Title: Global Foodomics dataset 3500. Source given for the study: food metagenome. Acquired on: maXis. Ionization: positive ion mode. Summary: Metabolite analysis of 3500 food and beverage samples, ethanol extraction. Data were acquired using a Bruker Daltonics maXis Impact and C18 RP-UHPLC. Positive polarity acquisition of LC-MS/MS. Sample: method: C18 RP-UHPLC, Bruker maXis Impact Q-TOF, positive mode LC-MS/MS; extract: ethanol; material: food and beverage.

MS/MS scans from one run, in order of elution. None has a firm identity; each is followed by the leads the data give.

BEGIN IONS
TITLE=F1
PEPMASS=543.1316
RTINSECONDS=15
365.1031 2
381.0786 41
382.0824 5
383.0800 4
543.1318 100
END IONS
Ion C21H28NaO15+, likely [M+Na]+ of C21H28O15; structure open. A better scan would help confirm this.

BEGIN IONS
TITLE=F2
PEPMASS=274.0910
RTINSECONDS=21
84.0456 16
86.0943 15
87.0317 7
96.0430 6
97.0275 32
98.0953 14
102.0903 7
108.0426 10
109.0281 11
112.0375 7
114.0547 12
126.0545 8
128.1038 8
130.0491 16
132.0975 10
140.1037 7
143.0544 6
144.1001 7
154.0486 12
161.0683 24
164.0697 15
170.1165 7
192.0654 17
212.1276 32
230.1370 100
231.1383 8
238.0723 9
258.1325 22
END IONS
The ion is C11H16NO7+. A better scan would help confirm this.

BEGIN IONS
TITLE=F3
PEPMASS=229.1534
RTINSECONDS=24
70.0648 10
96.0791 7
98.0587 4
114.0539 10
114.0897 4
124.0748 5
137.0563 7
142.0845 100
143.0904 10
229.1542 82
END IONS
[M]+ of C11H21N2O3; best candidate, uncertain: Tmap, CC(C(=O)N1CCCC1C(=O)[O-])[N+](C)(C)C.
Possible structures (probability): 68% Tmap, CC(C(=O)N1CCCC1C(=O)[O-])[N+](C)(C)C as [M]+; 3% C[N+](C)(C)CCC(=O)N1CCCC1C(=O)O as [M]+ (in silico); 29% something else
Annotated peaks: 229.1542 = C11H21N2O3+ precursor; 142.0845 = C7H12NO2+ loss of C4H9NO; 124.0748 = C7H10NO+; 114.0897 = C6H12NO+; 114.0539 = C5H8NO2+; 98.0587 = C5H8NO+; 96.0791 = C6H10N+; 70.0648 = C4H8N+

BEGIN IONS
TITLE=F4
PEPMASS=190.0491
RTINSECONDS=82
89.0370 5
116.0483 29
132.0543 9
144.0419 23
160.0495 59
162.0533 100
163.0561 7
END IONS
[M+H]+ of C10H7NO3, probably Kynurenic acid, O=C(O)c1cc(=O)c2ccccc2[nH]1. Likely class: Quinolines and derivatives.
Possible structures for C10H7NO3 [M+H]+ (probability): 76% Kynurenic acid, O=C(O)c1cc(=O)c2ccccc2[nH]1; 5% 8-hydroxy-2-quinolinecarboxylic acid, O=C(O)c1ccc2cccc(O)c2n1; 19% something else
Annotated peaks: 162.0533 = C9H8NO2+ loss of CO; 144.0419 = C9H6NO+ loss of CH2O2; 116.0483 = C8H6N+ loss of C2H2O3; 89.0370 = C7H5+

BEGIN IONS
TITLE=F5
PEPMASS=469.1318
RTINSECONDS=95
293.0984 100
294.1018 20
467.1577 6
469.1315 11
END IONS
Tentative composition C19H26NaO12+.
Annotated peaks: 469.1315 = C19H26NaO12+ precursor; 293.0984 = C13H18NaO6+

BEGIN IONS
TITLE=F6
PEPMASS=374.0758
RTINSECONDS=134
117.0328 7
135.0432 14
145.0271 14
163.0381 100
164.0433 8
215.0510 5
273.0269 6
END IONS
Unknown.

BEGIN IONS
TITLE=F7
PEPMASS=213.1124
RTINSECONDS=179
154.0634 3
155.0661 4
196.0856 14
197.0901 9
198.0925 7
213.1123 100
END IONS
The ion is C12H13N4+. A better scan would help confirm this.

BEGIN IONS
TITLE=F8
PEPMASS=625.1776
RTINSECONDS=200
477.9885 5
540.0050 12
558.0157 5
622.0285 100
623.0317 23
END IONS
The ion is C28H33O16+. Much of the strong signal is not assigned to this ion.

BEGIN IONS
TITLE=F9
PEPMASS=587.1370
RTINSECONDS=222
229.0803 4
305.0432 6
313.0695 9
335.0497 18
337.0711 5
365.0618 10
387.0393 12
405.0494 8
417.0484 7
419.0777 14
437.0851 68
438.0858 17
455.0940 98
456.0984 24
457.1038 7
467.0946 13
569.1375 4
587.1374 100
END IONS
[M+Na]+ of C26H28O14; a weak lead is O=c1cc(-c2ccc(O)cc2)oc2c(C3OC(CO)C(O)C(O)C3OC3OC(CO)C(O)C3O)c(O)cc(O)c12 or something close to it. Another ion of the same compound would help confirm this.
Annotated peaks: 587.1374 = C26H28NaO14+ precursor; 229.0803 = C12H14NaO3+

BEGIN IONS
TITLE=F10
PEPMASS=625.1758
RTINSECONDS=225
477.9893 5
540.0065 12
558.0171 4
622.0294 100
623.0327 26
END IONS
The ion is C28H33O16+. Much of the strong signal is not assigned to this ion.

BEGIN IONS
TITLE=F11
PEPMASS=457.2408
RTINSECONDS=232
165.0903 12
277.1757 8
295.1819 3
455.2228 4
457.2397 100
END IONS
Tentative composition C21H38NaO9+. A better scan would help confirm this.
Annotated peaks: 457.2397 = C21H38NaO9+ precursor; 277.1757 = C15H26NaO3+; 165.0903 = C10H13O2+

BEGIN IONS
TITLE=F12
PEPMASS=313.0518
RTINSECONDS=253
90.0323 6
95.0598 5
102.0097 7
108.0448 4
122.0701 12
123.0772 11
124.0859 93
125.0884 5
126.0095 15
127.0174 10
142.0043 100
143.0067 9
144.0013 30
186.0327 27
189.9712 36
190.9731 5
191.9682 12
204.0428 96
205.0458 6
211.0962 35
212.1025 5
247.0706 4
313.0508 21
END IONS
[M+H]+ of C12H13ClN4O2S; best candidate, uncertain: Cc1cc(C)nc(NS(=O)(=O)c2ccc(N)c(Cl)c2)n1. Likely class: Benzene and substituted derivatives.
Possible structures for C12H13ClN4O2S [M+H]+ (probability): 65% Cc1cc(C)nc(NS(=O)(=O)c2ccc(N)c(Cl)c2)n1; 5% Cc1cc(C)nc(NS(=O)(=O)c2ccc(N)cc2Cl)n1; 30% something else
Annotated peaks: 313.0508 = C12H14ClN4O2S+ precursor; 247.0706 = C12H12ClN4+ loss of H2O2S; 211.0962 = C12H11N4+; 189.9712 = C6H5ClNO2S+; 186.0327 = C6H8N3O2S+; 124.0859 = C6H10N3+; 122.0701 = C6H8N3+; 108.0448 = C6H6NO+; 95.0598 = C5H7N2+; 90.0323 = C6H4N+

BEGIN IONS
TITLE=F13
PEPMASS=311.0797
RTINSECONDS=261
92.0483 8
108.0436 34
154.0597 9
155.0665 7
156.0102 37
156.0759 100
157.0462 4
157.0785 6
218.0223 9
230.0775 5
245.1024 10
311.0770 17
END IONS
[M+H]+ of C12H14N4O4S, probably Sulfadimethoxine, COc1cc(NS(=O)(=O)c2ccc(N)cc2)nc(OC)n1. Likely class: Benzene and substituted derivatives.
Possible structures for C12H14N4O4S [M+H]+ (probability): 79% Sulfadimethoxine, COc1cc(NS(=O)(=O)c2ccc(N)cc2)nc(OC)n1; 9% sulphamoprine, COc1cc(OC)nc(NS(=O)(=O)c2ccc(N)cc2)n1; 5% Sulfadoxine, COc1ncnc(NS(=O)(=O)c2ccc(N)cc2)c1OC; 7% something else
Annotated peaks: 311.0770 = C12H15N4O4S+ precursor; 245.1024 = C12H13N4O2+ loss of H2O2S; 218.0223 = C6H8N3O4S+ from *S(=O)(=O)Nc1cc(OC)nc(OC)n1; 156.0759 = C6H10N3O2+ from *Nc1cc(OC)nc(OC)n1; 156.0102 = C6H6NO2S+ from *S(=O)(=O)c1ccc(N)cc1; 154.0597 = C6H8N3O2+ from *Nc1cc(OC)nc(OC)n1; 108.0436 = C6H6NO+; 92.0483 = C6H6N+ from *c1ccc(N)cc1

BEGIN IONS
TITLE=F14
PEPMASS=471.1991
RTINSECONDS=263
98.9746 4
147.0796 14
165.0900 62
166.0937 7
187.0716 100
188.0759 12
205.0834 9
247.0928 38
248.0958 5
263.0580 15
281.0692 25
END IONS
The ion is C24H32NaO8+. A better scan would help confirm this.
Annotated peaks: 187.0716 = C10H12NaO2+; 165.0900 = C10H13O2+; 147.0796 = C10H11O+

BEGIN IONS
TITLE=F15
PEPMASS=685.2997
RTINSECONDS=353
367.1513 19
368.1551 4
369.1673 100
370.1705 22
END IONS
Tentative formulas, best first: C40H45O10+ (score 0.17, explains 96%).
